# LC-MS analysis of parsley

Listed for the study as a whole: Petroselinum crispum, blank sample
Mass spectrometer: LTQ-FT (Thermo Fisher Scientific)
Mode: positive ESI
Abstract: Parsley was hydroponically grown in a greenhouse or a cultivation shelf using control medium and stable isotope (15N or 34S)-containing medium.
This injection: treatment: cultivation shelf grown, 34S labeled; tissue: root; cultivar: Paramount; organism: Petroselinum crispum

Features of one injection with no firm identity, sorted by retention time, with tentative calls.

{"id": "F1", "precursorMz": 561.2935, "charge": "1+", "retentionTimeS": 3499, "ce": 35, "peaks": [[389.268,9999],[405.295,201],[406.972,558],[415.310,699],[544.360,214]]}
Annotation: Candidate ion formulas, none certain: C34H42FN2O2S+, score 0.34. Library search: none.

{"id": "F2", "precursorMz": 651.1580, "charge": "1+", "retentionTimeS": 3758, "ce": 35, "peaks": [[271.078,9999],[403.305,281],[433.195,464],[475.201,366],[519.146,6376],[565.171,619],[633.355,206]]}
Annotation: The ion is C29H31O17+. A better scan would help confirm this.

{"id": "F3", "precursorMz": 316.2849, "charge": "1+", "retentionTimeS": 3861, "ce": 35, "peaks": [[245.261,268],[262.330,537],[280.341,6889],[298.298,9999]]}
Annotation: Ion formula probably C18H38NO3+. A better scan would help confirm this. Much of the strong signal is not assigned to this ion.

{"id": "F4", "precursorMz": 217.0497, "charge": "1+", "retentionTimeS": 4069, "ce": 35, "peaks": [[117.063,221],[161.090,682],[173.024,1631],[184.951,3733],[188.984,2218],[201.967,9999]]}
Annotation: Probably not a sample metabolite as such: iron adduct ion, FeC6H18O3Na+. Confidence 0.75.

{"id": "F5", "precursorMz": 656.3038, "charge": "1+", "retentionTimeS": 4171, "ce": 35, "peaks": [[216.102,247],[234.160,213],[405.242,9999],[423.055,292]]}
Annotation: Candidate ion formulas, none certain: C33H47NNaO11+, score 0.58. Top candidate: [M+Na]+ of C33H47NO11. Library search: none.

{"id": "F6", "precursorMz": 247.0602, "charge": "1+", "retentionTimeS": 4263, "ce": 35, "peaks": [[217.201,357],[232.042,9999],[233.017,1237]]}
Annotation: The ion is C13H11O5+. A better scan would help confirm this. Much of the strong signal is not assigned to this ion.

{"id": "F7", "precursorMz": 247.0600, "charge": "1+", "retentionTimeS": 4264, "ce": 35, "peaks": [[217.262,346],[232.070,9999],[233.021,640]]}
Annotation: The ion is C13H11O5+. A better scan would help confirm this. Much of the strong signal is not assigned to this ion.

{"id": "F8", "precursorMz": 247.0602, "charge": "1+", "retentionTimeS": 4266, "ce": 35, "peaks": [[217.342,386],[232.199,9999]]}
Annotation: The ion is C13H11O5+. A better scan would help confirm this. Much of the strong signal is not assigned to this ion.
